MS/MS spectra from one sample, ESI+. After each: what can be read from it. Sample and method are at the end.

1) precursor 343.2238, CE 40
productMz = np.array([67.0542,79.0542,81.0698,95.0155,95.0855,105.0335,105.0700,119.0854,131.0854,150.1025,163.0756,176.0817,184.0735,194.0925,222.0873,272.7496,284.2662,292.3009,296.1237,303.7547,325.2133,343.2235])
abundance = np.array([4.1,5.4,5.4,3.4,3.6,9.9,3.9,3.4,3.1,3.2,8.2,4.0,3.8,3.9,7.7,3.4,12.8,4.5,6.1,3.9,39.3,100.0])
ion = ["C5H7+","C6H7+","C6H9+","","C7H11+","C7H5O+","C8H9+","C9H11+","C10H11+","","C10H11O2+","","","","","","","","","","C20H30NaO2+","C20H32NaO3+ precursor"]
Result: Tentative composition C20H32NaO3+. Confidence 0.67. RT = 9.1 min

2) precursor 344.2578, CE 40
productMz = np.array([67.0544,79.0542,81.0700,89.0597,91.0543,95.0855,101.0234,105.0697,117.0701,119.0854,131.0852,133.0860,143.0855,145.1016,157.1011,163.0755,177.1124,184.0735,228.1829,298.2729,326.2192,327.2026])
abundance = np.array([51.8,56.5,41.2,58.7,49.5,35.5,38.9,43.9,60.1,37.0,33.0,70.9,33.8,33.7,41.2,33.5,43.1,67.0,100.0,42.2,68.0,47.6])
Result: Low-mass fragments fit 157.1011 C12H13+, 145.1016 C11H13+, 143.0855 C11H11+, 133.0860 C6H13O3+, 131.0852 C10H11+, 119.0854 C9H11+, 117.0701 C9H9+, 105.0697 C8H9+, 101.0234 C4H5O3+, 95.0855 C7H11+, 91.0543 C7H7+, 89.0597 C4H9O2+, 81.0700 C6H9+, 79.0542 C6H7+, 67.0544 C5H7+. RT = 9.2 min

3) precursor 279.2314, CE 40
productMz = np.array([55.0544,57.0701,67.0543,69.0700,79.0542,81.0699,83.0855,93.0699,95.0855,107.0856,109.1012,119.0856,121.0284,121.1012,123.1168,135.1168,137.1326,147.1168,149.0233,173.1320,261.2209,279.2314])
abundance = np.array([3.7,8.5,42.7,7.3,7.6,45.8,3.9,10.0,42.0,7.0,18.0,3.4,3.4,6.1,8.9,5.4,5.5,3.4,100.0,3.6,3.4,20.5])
ion = ["","C4H9+","C5H7+","C5H9+","C6H7+","C6H9+","","C7H9+","C7H11+","C8H11+","C8H13+","","","C9H13+","C9H15+","C10H15+","C10H17+","","","","","C18H31O2+ precursor"]
Result: Ion formula C18H31O2+; adduct and structure open. Class: Fatty Acyls. Confidence 1.00. RT = 9.0 min

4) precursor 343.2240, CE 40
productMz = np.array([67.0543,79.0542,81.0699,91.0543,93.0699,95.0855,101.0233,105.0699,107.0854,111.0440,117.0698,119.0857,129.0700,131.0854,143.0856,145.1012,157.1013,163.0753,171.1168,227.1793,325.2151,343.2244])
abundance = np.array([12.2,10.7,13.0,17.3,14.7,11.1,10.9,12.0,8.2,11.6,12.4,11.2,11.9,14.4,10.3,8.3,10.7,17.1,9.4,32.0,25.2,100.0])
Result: Candidate ion formulas, none certain: C20H32NaO3+ (100% of fragment height). Precursor loses H2O to 325.2151. Low-mass fragments fit 145.1012 C11H13+, 143.0856 C11H11+, 131.0854 C10H11+, 129.0700 C10H9+, 119.0857 C9H11+, 117.0698 C9H9+, 107.0854 C8H11+, 105.0699 C8H9+, 101.0233 C4H5O3+, 95.0855 C7H11+, 93.0699 C7H9+, 91.0543 C7H7+, 81.0699 C6H9+, 79.0542 C6H7+, 67.0543 C5H7+. RT = 9.2 min

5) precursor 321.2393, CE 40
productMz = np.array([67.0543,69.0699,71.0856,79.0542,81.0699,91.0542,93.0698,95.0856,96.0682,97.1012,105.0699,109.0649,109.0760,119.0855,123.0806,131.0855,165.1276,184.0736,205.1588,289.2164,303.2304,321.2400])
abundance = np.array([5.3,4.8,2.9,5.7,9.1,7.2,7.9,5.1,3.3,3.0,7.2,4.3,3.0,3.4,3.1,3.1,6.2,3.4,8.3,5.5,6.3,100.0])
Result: Candidate ion formulas, none certain: C16H29N6O+ (91% of fragment height); C15H33N2O5+ (85% of fragment height). If right, neutral C16H28N6O, [M+H]+. If C16H29N6O+: fragment formulas: 303.2304 C16H27N6+, 165.1276 C11H17O+, 131.0855 C10H11+, 123.0806 C8H11O+, 119.0855 C9H11+, 109.0760 C6H9N2+, 109.0649 C7H9O+, 105.0699 C8H9+, 97.1012 C7H13+, 95.0856 C7H11+, 93.0698 C7H9+, 91.0542 C7H7+, 81.0699 C6H9+, 79.0542 C6H7+, 71.0856 C5H11+, 69.0699 C5H9+, 67.0543 C5H7+. Precursor loses H2O to 303.2304. RT = 9.0 min

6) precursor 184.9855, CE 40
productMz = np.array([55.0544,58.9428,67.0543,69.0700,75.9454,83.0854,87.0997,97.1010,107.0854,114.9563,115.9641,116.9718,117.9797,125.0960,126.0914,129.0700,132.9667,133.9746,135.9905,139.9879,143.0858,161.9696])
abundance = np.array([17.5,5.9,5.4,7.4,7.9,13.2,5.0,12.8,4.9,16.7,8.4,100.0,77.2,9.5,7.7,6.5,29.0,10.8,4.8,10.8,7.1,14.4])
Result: Reads as inorganic or metal-containing ion. Confidence 0.80. RT = 9.2 min

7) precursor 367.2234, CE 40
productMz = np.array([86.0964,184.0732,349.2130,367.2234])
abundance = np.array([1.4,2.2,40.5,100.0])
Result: Candidate ion formulas, none certain: C17H36O6P+ (69% of fragment height); C19H31N2O5+ (72% of fragment height). If right, neutral C17H35O6P, [M+H]+. Precursor loses H2O to 349.2130. RT = 9.0 min

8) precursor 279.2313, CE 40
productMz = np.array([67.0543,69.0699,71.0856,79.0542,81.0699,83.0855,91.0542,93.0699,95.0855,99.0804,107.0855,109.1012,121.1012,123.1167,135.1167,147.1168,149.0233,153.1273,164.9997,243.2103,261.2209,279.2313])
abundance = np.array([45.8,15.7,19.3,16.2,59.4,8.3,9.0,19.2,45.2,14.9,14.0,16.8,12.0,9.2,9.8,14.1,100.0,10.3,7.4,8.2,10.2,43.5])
ion = ["C5H7+","C5H9+","C5H11+","C6H7+","C6H9+","C6H11+","C7H7+","C7H9+","C7H11+","C6H11O+","C8H11+","C8H13+","C9H13+","C9H15+","C10H15+","C11H15+","","C10H17O+","","C18H27+","C18H29O+","C18H31O2+ precursor"]
Result: Ion formula C18H31O2+; adduct and structure open. Confidence 1.00. RT = 9.1 min

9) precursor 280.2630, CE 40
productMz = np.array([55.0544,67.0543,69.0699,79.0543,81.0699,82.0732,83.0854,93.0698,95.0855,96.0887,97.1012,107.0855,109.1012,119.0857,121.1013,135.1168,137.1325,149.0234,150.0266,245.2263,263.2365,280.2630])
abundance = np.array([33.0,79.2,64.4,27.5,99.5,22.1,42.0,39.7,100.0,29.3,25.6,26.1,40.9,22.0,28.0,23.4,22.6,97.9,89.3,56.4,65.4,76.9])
ion = ["C4H7+","C5H7+","C5H9+","C6H7+","C6H9+","","C6H11+","C7H9+","C7H11+","","C7H13+","C8H11+","C8H13+","C9H11+","C9H13+","C10H15+","C10H17+","","","C18H29+","C18H31O+","C18H34NO+ precursor"]
Result: Tentative composition C18H34NO+. Confidence 0.88. RT = 9.1 min

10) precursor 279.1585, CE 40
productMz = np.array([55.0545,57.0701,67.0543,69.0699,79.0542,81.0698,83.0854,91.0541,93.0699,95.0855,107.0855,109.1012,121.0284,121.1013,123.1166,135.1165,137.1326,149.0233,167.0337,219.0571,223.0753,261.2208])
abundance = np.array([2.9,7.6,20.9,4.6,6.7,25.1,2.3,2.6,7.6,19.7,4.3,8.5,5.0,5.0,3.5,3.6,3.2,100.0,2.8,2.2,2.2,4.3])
ion = ["","C4H9+","C5H7+","C5H9+","C6H7+","C6H9+","","","C7H9+","C7H11+","C8H11+","C8H13+","C7H5O2+","C9H13+","","","","C8H5O3+","","","",""]
Result: Likely formula C16H22O4 ([M+H]+, ion C16H23O4+). Confidence 0.93. RT = 9.0 min.
Chance of each structure for C16H22O4 [M+H]+: Dibutyl phthalate, CCCCOC(=O)c1ccccc1C(=O)OCCCC, p=0.30 | Diisobutyl phthalate, CC(C)COC(=O)c1ccccc1C(=O)OCC(C)C, p=0.08 | something else, p=0.62

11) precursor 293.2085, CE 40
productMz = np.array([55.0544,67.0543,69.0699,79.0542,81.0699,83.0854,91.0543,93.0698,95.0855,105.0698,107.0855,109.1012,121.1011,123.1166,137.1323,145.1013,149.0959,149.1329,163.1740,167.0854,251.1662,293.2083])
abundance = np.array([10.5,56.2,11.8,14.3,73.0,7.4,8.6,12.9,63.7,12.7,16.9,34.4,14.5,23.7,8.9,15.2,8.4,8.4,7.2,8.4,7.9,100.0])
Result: Candidate ion formulas, none certain: C16H30NaO3+ (93% of fragment height). Low-mass fragments fit 137.1323 C10H17+, 123.1166 C9H15+, 109.1012 C8H13+, 95.0855 C7H11+, 93.0698 C7H9+, 91.0543 C7H7+, 83.0854 C6H11+, 81.0699 C6H9+, 79.0542 C6H7+, 69.0699 C5H9+, 67.0543 C5H7+, 55.0544 C4H7+. RT = 9.2 min

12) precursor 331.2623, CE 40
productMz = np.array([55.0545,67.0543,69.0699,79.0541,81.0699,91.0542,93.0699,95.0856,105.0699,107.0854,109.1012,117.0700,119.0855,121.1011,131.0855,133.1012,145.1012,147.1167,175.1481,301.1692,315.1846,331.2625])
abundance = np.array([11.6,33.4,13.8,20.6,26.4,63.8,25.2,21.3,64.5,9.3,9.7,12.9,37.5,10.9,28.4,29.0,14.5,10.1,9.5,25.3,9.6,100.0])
ion = ["C4H7+","C5H7+","C5H9+","C6H7+","C6H9+","C7H7+","C7H9+","C7H11+","C8H9+","C8H11+","C8H13+","C9H9+","C9H11+","C9H13+","C10H11+","C10H13+","C11H13+","C11H15+","C13H19+","","","C22H35O2+ precursor"]
Result: Likely formula C22H34O2 ([M+H]+, ion C22H35O2+). Class: Fatty Acyls. Confidence 0.79. RT = 9.3 min

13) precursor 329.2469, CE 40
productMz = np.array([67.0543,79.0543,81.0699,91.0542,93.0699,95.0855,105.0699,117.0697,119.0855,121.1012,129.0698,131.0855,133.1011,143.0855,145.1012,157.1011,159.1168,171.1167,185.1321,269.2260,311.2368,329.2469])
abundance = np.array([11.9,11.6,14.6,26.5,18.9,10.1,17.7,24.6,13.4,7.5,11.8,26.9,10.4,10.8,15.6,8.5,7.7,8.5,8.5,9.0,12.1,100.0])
ion = ["C5H7+","C6H7+","C6H9+","C7H7+","C7H9+","C7H11+","C8H9+","C9H9+","C9H11+","C9H13+","C10H9+","C10H11+","C10H13+","C11H11+","C11H13+","C12H13+","C12H15+","C13H15+","C14H17+","C20H29+","C22H31O+","C22H33O2+ precursor"]
Result: Likely the lipid FA 22:5;O (C22H34O3, [M+H-H2O]+). Confidence 0.82. RT = 9.2 min

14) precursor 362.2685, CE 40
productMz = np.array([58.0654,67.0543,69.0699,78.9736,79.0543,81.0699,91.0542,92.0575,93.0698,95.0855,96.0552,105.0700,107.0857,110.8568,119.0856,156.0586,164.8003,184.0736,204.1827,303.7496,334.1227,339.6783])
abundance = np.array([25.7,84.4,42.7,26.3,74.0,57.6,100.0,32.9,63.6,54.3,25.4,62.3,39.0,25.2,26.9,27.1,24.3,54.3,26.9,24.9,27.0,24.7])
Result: Candidate ion formulas, none certain: C22H36NO3+ (63% of fragment height). If C22H36NO3+: main product ions: 119.0856 C9H11+, 107.0857 C8H11+, 105.0700 C8H9+, 95.0855 C7H11+, 93.0698 C7H9+, 91.0542 C7H7+, 81.0699 C6H9+, 79.0543 C6H7+, 69.0699 C5H9+, 67.0543 C5H7+, 58.0654 C3H8N+. RT = 9.3 min

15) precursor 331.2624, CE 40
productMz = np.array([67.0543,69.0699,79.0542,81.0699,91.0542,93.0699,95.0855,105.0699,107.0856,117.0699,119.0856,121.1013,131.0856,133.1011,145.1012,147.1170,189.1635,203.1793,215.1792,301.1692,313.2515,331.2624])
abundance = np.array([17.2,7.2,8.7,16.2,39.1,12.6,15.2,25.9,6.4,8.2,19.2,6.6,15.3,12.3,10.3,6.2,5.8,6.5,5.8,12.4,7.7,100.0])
ion = ["C5H7+","C5H9+","C6H7+","C6H9+","C7H7+","C7H9+","C7H11+","C8H9+","C8H11+","C9H9+","C9H11+","C9H13+","C10H11+","C10H13+","C11H13+","C11H15+","C14H21+","C15H23+","C16H23+","","C22H33O+","C22H35O2+ precursor"]
Result: Likely formula C22H34O2 ([M+H]+, ion C22H35O2+). Confidence 0.79. RT = 9.2 min

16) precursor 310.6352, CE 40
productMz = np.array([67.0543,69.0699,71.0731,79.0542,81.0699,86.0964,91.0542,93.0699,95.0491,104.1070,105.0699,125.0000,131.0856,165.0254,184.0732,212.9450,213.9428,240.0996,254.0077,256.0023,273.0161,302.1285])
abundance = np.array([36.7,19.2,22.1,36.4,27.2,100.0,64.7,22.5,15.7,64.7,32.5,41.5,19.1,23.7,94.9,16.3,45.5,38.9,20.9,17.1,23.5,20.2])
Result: Low-mass fragments fit 105.0699 C8H9+, 104.1070 C5H14NO+, 95.0491 C6H7O+, 93.0699 C7H9+, 91.0542 C7H7+, 86.0964 C5H12N+, 81.0699 C6H9+, 79.0542 C6H7+, 69.0699 C5H9+, 67.0543 C5H7+. The spectrum may be mixed. RT = 9.3 min

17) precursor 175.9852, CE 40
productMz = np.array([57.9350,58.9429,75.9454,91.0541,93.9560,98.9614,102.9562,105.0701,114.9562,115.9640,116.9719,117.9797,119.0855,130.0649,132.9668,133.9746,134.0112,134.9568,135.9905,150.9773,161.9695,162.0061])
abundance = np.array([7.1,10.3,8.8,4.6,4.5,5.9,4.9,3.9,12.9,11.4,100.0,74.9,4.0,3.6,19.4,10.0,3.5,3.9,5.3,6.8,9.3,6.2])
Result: Reads as inorganic or metal-containing ion. Confidence 0.80. RT = 9.2 min

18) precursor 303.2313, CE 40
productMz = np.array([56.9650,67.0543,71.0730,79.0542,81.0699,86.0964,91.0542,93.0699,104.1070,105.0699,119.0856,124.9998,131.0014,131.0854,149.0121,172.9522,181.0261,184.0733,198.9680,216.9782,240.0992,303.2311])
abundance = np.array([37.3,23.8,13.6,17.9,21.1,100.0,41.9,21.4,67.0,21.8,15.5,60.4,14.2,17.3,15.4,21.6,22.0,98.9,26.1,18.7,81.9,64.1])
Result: Low-mass fragments fit 131.0854 C10H11+, 119.0856 C9H11+, 105.0699 C8H9+, 93.0699 C7H9+, 91.0542 C7H7+, 86.0964 C5H12N+, 81.0699 C6H9+, 79.0542 C6H7+, 67.0543 C5H7+. The spectrum may be mixed. RT = 9.3 min

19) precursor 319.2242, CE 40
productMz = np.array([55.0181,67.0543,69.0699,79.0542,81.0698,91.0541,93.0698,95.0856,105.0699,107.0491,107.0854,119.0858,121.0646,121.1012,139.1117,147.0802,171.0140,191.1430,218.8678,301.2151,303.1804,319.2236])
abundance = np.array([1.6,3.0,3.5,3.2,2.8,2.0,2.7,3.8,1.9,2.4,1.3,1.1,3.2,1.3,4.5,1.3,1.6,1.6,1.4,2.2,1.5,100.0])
ion = ["C3H3O+","C5H7+","C5H9+","C6H7+","C6H9+","C7H7+","C7H9+","C7H11+","C8H9+","C7H7O+","C8H11+","C9H11+","C8H9O+","C9H13+","C9H15O+","C10H11O+","","C13H19O+","","C18H30NaO2+","","C18H32NaO3+ precursor"]
Result: Tentatively the lipid FA 18:2;O (C18H32O3, [M+Na]+). Another ion of the same compound would help confirm this. Confidence 0.55. RT = 9.1 min

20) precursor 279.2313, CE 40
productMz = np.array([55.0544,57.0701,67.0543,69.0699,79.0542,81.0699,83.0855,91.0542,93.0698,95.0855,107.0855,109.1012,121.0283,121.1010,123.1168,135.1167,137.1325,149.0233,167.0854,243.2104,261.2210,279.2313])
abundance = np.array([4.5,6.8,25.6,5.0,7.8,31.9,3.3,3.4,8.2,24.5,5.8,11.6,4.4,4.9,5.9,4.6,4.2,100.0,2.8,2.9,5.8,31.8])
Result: Ion formula C18H31O2+; adduct and structure open. The spectrum may be mixed. RT = 9.2 min

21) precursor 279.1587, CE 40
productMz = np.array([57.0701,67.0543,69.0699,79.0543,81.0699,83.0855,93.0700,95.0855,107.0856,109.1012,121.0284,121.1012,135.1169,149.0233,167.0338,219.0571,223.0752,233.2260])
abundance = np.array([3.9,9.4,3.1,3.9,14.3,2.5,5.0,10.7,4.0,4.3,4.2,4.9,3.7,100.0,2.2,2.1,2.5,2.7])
ion = ["","C5H7+","","","C6H9+","","C7H9+","C7H11+","","C8H13+","C7H5O2+","C9H13+","","C8H5O3+","","","",""]
Result: Likely formula C16H22O4 ([M+H]+, ion C16H23O4+). Class: Benzene and substituted derivatives. Confidence 0.95. RT = 9.2 min.
Chance of each structure for C16H22O4 [M+H]+: Dibutyl phthalate, CCCCOC(=O)c1ccccc1C(=O)OCCCC, p=0.30 | Diisobutyl phthalate, CC(C)COC(=O)c1ccccc1C(=O)OCC(C)C, p=0.08 | something else, p=0.62

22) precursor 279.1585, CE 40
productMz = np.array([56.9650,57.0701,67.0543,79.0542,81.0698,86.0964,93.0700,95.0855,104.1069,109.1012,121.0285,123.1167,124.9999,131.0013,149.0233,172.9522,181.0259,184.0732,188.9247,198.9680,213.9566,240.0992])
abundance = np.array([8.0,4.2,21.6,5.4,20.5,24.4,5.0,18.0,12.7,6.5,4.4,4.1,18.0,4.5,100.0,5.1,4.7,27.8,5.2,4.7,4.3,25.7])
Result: Low-mass fragments fit 109.1012 C8H13+, 104.1069 C5H14NO+, 95.0855 C7H11+, 93.0700 C7H9+, 86.0964 C5H12N+, 81.0698 C6H9+, 79.0542 C6H7+, 67.0543 C5H7+. The spectrum may be mixed. RT = 9.3 min

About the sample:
Species: Homo sapiens
MS platform: Thermo Q Exactive HF-X Orbitrap
Sample metadata: material: monocytes (cultured cells); method: reversed phase C18, positive mode; treatment: beta-glucan; chromatography: Reversed phase; ACQUITY UPLC BEH C18 (100 x 2.1mm,1.7um); sample source: Cultured cells
Study: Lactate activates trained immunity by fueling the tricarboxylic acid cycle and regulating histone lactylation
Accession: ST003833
